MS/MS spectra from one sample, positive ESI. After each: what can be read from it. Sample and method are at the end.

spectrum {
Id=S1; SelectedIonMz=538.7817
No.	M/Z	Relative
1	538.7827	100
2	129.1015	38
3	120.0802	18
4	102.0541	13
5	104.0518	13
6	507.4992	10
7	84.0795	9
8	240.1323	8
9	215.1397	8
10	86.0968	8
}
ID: Fragments with one fitting formula: 120.0802 C8H10N+, 102.0541 C4H8NO2+, 86.0968 C5H12N+, 84.0795 C5H10N+. tR 2.2 min.

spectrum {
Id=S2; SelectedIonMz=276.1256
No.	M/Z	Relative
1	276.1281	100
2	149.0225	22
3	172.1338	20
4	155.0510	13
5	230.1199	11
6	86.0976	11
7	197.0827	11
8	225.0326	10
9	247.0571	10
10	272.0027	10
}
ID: Candidate ion formulas, none certain: C12H22NO4S+ 0.61. If right, neutral C12H21NO4S, [M+H]+. Under C12H22NO4S+: assigned ions: 230.1199 C11H20NO2S+, 197.0827 C7H17O4S+, 172.1338 C9H18NO2+, 155.0510 C8H11OS+, 149.0225 C8H5O3+. Losses from the precursor: CH2O2 to 230.1199. tR 2.3 min.

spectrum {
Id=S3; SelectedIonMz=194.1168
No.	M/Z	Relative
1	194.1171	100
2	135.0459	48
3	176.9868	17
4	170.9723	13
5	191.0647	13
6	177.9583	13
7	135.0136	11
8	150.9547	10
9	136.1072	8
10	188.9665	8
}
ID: Tentative composition C11H16NO2+. tR 2.3 min.

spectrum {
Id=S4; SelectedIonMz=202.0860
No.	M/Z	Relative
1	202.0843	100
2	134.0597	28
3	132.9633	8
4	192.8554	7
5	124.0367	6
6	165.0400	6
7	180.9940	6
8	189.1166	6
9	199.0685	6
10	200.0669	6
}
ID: C12H12NO2+; most likely C12H11NO2 as [M+H]+. No structure assigned. tR 2.3 min.

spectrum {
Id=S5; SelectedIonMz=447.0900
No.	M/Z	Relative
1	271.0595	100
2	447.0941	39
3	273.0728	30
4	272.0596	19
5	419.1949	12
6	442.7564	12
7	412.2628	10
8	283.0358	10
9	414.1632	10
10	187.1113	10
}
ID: C21H19O11+; most likely C21H18O11 as [M+H]+. No structure assigned. (p = 0.72). tR 2.3 min.
Annotated peaks: 187.1113 = C13H15O+; 271.0595 = C15H11O5+; 273.0728 = C15H13O5+; 447.0941 = precursor

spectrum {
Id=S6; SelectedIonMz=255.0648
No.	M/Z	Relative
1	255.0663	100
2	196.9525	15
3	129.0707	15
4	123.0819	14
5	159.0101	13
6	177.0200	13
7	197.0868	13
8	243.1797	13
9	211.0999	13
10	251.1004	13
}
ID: Tentative composition C15H11O4+. tR 2.3 min.

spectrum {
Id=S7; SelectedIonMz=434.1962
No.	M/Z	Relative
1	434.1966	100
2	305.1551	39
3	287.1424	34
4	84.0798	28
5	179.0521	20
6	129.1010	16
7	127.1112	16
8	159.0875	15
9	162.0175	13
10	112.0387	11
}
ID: Losses from the precursor: C5H7NO3 to 305.1551. Fragments with one fitting formula: 112.0387 C5H6NO2+, 84.0798 C5H10N+. tR 2.3 min.

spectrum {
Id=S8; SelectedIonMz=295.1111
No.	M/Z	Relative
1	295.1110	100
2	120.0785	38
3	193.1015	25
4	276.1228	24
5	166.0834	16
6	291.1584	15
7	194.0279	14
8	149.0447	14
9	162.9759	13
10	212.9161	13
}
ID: Unassigned. tR 2.3 min.

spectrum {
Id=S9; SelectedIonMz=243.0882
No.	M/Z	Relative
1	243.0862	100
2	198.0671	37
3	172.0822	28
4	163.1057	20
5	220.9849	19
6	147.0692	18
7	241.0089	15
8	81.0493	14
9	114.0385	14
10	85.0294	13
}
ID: Tentative composition C12H11N4O2+. tR 2.4 min.

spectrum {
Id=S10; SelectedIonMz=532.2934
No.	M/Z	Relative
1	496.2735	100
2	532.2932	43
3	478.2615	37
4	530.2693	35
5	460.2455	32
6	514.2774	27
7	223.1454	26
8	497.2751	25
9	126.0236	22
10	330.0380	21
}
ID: Tentative composition C26H46NO8S+. tR 2.4 min.

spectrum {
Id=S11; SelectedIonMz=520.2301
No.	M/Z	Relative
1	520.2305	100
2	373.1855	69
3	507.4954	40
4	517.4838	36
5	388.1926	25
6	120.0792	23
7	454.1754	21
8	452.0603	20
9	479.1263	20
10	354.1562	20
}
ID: Unknown. tR 2.4 min.

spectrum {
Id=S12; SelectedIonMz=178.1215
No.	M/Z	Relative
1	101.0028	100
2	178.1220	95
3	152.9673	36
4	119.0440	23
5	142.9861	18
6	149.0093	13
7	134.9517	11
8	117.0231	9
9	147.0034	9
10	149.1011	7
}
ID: Tentative composition C11H16NO+. This scan alone may not settle the call. Some main peaks are unassigned, so the spectrum may be mixed. tR 2.5 min.

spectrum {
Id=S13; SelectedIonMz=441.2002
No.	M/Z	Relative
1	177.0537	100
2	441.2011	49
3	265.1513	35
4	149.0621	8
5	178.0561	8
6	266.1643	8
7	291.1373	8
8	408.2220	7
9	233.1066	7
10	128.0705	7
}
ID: Tentatively Diferuloyl putrescine, COc1cc(C=CC(=O)NCCCCNC(=O)C=Cc2ccc(O)c(OC)c2)ccc1O (C24H28N2O6, [M+H]+). Class: Cinnamic acids and derivatives. (p = 0.52). tR 2.5 min.
Annotated peaks: 128.0705 = C6H10NO2+; 177.0537 = C10H9O3+; 233.1066 = C16H13N2+; 291.1373 = C20H19O2+; 441.2011 = precursor
Possible structures for C24H28N2O6 [M+H]+ (probability): 0.52 Diferuloyl putrescine, COc1cc(C=CC(=O)NCCCCNC(=O)C=Cc2ccc(O)c(OC)c2)ccc1O; 0.17 COc1ccc(C=CC(=O)NCCCCNC(=O)C=Cc2ccc(OC)c(O)c2)cc1O; 0.03 COc1cc(C=CC(=O)N(CCCCN)C(=O)C=Cc2ccc(O)c(OC)c2)ccc1O; 0.28 other

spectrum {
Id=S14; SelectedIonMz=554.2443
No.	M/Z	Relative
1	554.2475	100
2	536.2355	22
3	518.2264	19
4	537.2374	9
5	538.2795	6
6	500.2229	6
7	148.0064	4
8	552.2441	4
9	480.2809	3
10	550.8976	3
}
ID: Candidate ion formulas, none certain: C30H34F2N3O5+ 0.17. Losses from the precursor: H2O to 536.2355. tR 2.5 min.

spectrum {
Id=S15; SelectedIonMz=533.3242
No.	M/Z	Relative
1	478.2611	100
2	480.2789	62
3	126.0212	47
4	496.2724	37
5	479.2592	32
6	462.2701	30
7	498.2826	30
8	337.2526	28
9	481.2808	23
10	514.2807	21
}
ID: C26H49N2O7S+; most likely C26H45NO7S as [M+NH4]+. No structure assigned. (p = 0.80). tR 2.5 min.
Annotated peaks: 126.0212 = C2H8NO3S+; 480.2789 = C26H42NO5S+; 498.2826 = C26H44NO6S+
Possible structures for C26H45NO7S [M+NH4]+ (probability): 0.14 CC(CCC(=O)NCCS(=O)(=O)O)C1CCC2C3(O)CCC4CC(O)CCC4(C)C3CC(O)C12C; 0.03 taurohyocholic acid, CC(CCC(=O)NCCS(=O)(=O)O)C1CCC2C3C(O)C(O)C4CC(O)CCC4(C)C3CCC12C; 0.83 other

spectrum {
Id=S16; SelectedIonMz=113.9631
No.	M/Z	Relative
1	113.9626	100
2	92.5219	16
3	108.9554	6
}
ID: Likely inorganic or metal-containing ion. This scan alone may not settle the call. (p = 0.68). tR 2.6 min.

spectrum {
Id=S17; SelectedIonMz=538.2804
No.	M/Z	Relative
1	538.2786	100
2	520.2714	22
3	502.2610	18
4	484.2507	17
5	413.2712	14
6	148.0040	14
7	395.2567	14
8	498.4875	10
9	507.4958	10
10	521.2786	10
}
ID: Tentatively Taurocholic acid, CC(CCC(=O)NCCS(=O)(=O)O)C1CCC2C3C(O)CC4CC(O)CCC4(C)C3CC(O)C12C or a related isomer (C26H45NO7S, [M+Na]+). (p = 0.58). tR 2.7 min.
Annotated peaks: 148.0040 = C2H7NNaO3S+; 520.2714 = C26H43NNaO6S+; 521.2786 = C26H44NNaO6S+•; 538.2786 = precursor

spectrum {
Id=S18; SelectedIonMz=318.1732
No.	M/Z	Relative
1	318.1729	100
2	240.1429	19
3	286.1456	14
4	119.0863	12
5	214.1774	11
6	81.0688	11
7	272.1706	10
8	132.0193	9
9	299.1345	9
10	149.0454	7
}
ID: Losses from the precursor: CH4O to 286.1456. tR 2.7 min.

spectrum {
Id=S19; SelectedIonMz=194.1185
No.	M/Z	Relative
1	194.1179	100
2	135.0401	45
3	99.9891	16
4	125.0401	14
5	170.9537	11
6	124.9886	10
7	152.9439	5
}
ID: Tentative composition C11H16NO2+. This scan alone may not settle the call. tR 2.7 min.

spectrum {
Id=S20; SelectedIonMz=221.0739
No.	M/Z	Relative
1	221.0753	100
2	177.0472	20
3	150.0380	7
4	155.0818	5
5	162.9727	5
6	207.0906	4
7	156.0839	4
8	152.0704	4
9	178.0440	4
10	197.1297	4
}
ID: Tentatively 2-(4-Morpholinyl)benzothiazole, c1ccc2sc(N3CCOCC3)nc2c1 (C11H12N2OS, [M+H]+). tR 2.8 min.

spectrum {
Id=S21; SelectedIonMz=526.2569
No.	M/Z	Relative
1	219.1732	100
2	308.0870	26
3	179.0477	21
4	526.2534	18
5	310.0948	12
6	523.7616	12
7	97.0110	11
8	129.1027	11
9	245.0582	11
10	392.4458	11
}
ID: Tentative composition C25H40N3O7S+. (p = 0.59). tR 2.8 min.
Annotated peaks: 97.0110 = C5H5S+; 129.1027 = C6H13N2O+; 219.1732 = C15H23O+; 308.0870 = C13H14N3O6+; 310.0948 = C11H20NO7S+; 526.2534 = precursor
Possible structures for C25H39N3O7S [M+H]+ (probability): 0.14 CC(C)(C)c1cc(CSCC(NC(=O)CCC(N)C(=O)O)C(=O)NCC(=O)O)cc(C(C)(C)C)c1O; 0.86 other

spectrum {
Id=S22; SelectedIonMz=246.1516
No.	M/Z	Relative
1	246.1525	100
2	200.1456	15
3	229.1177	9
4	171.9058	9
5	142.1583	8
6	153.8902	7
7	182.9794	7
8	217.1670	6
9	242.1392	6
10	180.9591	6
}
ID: Tentative composition C12H24NO2S+. tR 2.9 min.

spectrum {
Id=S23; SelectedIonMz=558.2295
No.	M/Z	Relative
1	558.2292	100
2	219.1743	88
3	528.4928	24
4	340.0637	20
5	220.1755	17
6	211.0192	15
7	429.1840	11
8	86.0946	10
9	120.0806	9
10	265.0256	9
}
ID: Losses from the precursor: C5H7NO3 to 429.1840. Fragments with one fitting formula: 120.0806 C8H10N+. tR 2.9 min.

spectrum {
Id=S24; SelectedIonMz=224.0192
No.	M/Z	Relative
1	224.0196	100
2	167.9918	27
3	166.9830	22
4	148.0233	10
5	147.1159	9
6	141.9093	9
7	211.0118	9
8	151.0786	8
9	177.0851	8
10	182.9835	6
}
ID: Tentative composition C10H10NOS2+. The call may need more than this one scan. tR 3.1 min.

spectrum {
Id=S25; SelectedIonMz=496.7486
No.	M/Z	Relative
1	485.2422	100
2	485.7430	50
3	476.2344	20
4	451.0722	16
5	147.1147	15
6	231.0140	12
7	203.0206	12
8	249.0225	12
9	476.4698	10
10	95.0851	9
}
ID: Fragments with one fitting formula: 95.0851 C7H11+. tR 3.2 min.

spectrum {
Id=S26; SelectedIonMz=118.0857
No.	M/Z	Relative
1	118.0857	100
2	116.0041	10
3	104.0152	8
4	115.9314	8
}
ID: Tentative composition C5H12NO2+. tR 3.2 min.

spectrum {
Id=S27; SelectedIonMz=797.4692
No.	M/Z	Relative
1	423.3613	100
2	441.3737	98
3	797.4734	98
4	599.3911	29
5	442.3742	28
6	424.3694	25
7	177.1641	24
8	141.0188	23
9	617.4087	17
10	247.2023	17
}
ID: Losses from the precursor: C6H12O6 to 617.4087. Fragments with one fitting formula: 141.0188 C6H5O4+. tR 3.2 min.

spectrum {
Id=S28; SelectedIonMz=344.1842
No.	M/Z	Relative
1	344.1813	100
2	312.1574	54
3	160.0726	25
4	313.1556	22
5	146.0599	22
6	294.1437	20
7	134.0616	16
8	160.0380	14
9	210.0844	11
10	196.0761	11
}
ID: Tentative composition C20H26NO4+. tR 3.2 min.

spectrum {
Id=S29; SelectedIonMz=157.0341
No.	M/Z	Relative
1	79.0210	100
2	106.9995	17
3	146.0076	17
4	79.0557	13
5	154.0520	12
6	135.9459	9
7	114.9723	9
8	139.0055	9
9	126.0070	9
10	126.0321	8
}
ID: Tentative composition C4H13O2S2+. The call may need more than this one scan. (p = 0.69). tR 3.3 min.
Annotated peaks: 79.0210 = C2H7OS+

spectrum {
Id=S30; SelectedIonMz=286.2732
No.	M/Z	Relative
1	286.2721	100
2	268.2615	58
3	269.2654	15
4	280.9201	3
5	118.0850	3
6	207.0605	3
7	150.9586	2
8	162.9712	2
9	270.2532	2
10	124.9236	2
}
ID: Composition C17H36NO2+; not identified further. This scan alone may not settle the call. (p = 0.93). tR 3.5 min.
Annotated peaks: 118.0850 = C5H12NO2+; 268.2615 = C17H34NO+; 286.2721 = precursor

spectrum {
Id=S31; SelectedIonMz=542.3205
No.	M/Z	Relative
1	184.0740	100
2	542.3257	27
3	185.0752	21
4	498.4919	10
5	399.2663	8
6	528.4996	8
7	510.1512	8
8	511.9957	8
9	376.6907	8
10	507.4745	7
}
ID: Tentative composition C28H49NO7P+. This scan alone may not settle the call. (p = 0.80). tR 3.7 min.
Annotated peaks: 399.2663 = C22H40O4P+; 542.3257 = precursor

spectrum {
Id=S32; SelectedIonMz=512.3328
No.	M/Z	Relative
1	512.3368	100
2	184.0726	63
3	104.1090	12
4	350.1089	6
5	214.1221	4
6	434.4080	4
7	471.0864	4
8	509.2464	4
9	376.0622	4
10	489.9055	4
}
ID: Tentative composition C24H51NO8P+. (p = 0.82). tR 3.8 min.
Annotated peaks: 184.0726 = C5H15NO4P+; 214.1221 = C14H16NO+; 512.3368 = precursor

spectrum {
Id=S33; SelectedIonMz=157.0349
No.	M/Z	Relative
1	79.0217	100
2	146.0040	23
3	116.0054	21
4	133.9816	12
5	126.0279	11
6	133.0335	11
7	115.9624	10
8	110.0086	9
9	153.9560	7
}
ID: Tentative composition C4H13O2S2+. (p = 0.89). tR 3.8 min.
Annotated peaks: 79.0217 = C2H7OS+

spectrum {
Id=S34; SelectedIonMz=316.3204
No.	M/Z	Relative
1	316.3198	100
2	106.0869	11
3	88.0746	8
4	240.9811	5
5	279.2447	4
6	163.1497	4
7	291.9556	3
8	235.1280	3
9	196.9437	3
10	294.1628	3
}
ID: Tentative composition C19H42NO2+. tR 3.9 min.

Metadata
Organism: Mus musculus
Mass spectrometer: Bruker impact HD (Q-TOF)
Study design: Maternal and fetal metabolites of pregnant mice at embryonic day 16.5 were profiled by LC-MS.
This injection: time: embryonic day 16.5
Study: Maternal and fetal metabolites GF/SPF E16.5 (mouse)
Repository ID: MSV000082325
